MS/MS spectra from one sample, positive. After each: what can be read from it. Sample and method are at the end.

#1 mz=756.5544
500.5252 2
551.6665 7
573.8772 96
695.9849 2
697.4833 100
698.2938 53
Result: Tentative composition C40H80NNaO8P+. Much of the strong signal is not assigned to this ion. RT = 1223 s

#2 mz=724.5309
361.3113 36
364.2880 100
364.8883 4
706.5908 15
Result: Ion formula C41H75NO7P+; adduct and structure open. This scan alone may not settle the call. RT = 1225 s

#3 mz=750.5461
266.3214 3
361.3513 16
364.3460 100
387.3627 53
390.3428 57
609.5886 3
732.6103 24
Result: Tentative composition C43H77NO7P+. This scan alone may not settle the call. Much of the strong signal is not assigned to this ion. RT = 1231 s

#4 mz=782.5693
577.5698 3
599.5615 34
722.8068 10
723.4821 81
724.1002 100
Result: Ion formula C42H82NNaO8P+; adduct and structure open. This scan alone may not settle the call. RT = 1231 s

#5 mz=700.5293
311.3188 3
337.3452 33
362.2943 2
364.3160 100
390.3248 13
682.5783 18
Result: Tentative composition C39H75NO7P+. This scan alone may not settle the call. RT = 1243 s

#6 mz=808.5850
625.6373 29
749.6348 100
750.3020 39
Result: Ion formula C44H84NNaO8P+; adduct and structure open. This scan alone may not settle the call. Much of the strong signal is not assigned to this ion. RT = 1246 s

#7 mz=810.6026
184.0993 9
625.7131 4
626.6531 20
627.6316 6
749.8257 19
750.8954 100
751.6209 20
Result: Ion formula C46H85NO8P+; adduct and structure open. This scan alone may not settle the call. Much of the strong signal is not assigned to this ion. RT = 1250 s

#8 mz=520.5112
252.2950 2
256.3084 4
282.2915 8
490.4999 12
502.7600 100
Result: Tentative composition C34H66NO2+. This scan alone may not settle the call. Much of the strong signal is not assigned to this ion. RT = 1257 s

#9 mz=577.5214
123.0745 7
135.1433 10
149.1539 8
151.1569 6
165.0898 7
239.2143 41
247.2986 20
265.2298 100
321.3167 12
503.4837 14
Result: Ion formula C37H69O4+; adduct and structure open. This scan alone may not settle the call. Much of the strong signal is not assigned to this ion. RT = 1259 s

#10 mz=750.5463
184.0743 100 C5H15NO4P+
185.0779 26
186.0786 10
294.3174 2
359.2599 7 C23H35O3+
392.2948 2
Result: Tentative composition C43H77NO7P+. Likely class: Glycerophospholipids. (p = 0.82). RT = 1260 s

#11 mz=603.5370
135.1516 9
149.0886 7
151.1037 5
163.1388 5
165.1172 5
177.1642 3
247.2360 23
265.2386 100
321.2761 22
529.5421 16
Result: Tentative composition C39H71O4+. This scan alone may not settle the call. Much of the strong signal is not assigned to this ion. RT = 1267 s

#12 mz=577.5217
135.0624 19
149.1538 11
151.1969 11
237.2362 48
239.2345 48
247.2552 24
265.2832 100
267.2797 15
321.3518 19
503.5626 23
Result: Tentative composition C37H69O4+. This scan alone may not settle the call. Much of the strong signal is not assigned to this ion. RT = 1268 s

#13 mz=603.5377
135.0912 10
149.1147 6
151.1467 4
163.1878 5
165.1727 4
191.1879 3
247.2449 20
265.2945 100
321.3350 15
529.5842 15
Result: Ion formula C39H71O4+; adduct and structure open. This scan alone may not settle the call. Much of the strong signal is not assigned to this ion. RT = 1275 s

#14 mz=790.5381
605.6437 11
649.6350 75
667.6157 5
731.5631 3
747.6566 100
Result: Tentative composition C43H78NNaO8P+. This scan alone may not settle the call. Much of the strong signal is not assigned to this ion. RT = 1278 s

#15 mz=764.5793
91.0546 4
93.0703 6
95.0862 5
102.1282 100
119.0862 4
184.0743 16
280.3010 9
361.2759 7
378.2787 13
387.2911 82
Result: Low-mass fragments fit 102.1282 C6H16N+, 93.0703 C7H9+. RT = 1279 s

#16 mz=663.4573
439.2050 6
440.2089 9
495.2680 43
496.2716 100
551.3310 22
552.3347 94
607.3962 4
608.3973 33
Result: [M+H]+ of C42H63O4P, probably Tris(2,4-di-tert-butylphenyl)phosphate, CC(C)(C)c1ccc(OP(=O)(Oc2ccc(C(C)(C)C)cc2C(C)(C)C)Oc2ccc(C(C)(C)C)cc2C(C)(C)C)c(C(C)(C)C)c1. RT = 1280 s

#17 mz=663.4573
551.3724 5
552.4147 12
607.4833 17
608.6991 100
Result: Ion formula C42H64O4P+; adduct and structure open. This scan alone may not settle the call. Much of the strong signal is not assigned to this ion. RT = 1280 s

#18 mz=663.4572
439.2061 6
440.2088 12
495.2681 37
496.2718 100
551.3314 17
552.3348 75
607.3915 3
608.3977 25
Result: [M+H]+ of C42H63O4P, probably Tris(2,4-di-tert-butylphenyl)phosphate, CC(C)(C)c1ccc(OP(=O)(Oc2ccc(C(C)(C)C)cc2C(C)(C)C)Oc2ccc(C(C)(C)C)cc2C(C)(C)C)c(C(C)(C)C)c1. RT = 1289 s

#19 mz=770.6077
184.0623 100 C8H10NO4+
504.4191 7 C28H59NO4P+
506.4566 3
564.6304 2
629.6485 23
709.7286 11
710.6301 71
711.6003 24
Result: Tentative composition C44H85NO7P+. This scan alone may not settle the call. (p = 0.79). RT = 1299 s

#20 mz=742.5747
146.9826 25 C2H5NaO4P+
537.5270 39 C35H69O3+
559.5089 11 C35H68NaO3+
683.5023 100 C37H73NaO7P+ (loss of C3H9N)
742.5759 24 C40H82NNaO7P+ (precursor)
Result: Ion C40H82NNaO7P+, likely [M+Na]+ of C40H82NO7P; structure open. (p = 0.95). RT = 1303 s

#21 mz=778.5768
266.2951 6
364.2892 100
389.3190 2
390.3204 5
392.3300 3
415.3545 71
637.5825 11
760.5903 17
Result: Tentative composition C45H81NO7P+. This scan alone may not settle the call. RT = 1308 s

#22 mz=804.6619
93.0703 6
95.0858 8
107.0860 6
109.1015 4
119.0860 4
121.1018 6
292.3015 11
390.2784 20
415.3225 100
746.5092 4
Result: Low-mass fragments fit 121.1018 C9H13+, 107.0860 C8H11+, 95.0858 C7H11+, 93.0703 C7H9+. RT = 1312 s

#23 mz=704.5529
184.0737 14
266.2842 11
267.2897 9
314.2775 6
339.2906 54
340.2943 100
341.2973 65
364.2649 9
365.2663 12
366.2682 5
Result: Tentative composition C39H77NO7P+. What was isolated is the M+2 isotope of that ion. RT = 1314 s

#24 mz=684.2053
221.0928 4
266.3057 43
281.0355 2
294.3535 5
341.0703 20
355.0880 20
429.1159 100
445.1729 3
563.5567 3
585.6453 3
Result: Reads as siloxane background ion. This scan alone may not settle the call. (p = 0.93). RT = 1318 s

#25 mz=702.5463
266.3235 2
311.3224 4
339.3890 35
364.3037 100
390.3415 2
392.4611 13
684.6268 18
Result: Ion formula C39H77NO7P+; adduct and structure open. This scan alone may not settle the call. RT = 1319 s

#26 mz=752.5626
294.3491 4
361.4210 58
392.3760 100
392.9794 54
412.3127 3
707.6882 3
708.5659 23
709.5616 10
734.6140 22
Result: Ion formula C43H79NO7P+; adduct and structure open. This scan alone may not settle the call. Much of the strong signal is not assigned to this ion. RT = 1319 s

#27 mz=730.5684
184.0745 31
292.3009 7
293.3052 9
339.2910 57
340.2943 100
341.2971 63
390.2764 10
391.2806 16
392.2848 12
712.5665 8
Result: Tentative composition C41H79NO7P+. What was isolated is the M+2 isotope of that ion. RT = 1319 s

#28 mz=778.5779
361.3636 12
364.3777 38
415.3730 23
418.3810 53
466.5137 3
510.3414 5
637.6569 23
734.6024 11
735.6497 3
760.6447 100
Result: Tentative composition C45H81NO7P+. Much of the strong signal is not assigned to this ion. RT = 1323 s

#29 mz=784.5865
146.9825 100 C2H5NaO4P+
184.0740 2
441.2397 4 C21H39NaO6P+
579.5377 43 C37H71O4+
601.5197 51 C37H70NaO4+
725.5131 22 C39H75NaO8P+ (loss of C3H9N)
784.5868 10 C42H84NNaO8P+ (precursor)
Result: Tentative composition C42H84NNaO8P+. (p = 0.63). RT = 1326 s

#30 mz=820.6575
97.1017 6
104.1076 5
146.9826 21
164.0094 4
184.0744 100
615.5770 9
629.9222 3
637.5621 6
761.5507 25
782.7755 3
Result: Low-mass fragments fit 104.1076 C5H14NO+, 97.1017 C7H13+. RT = 1328 s

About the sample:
Organism: Homo sapiens
Acquired on: LTQ Orbitrap Velos
Preparation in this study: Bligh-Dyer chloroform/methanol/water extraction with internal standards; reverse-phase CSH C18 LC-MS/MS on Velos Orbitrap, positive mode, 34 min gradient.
Treatment: viral protein orf10 plasmid
Material: cells
Strain: HEK293T
Time: 48 h
Dataset: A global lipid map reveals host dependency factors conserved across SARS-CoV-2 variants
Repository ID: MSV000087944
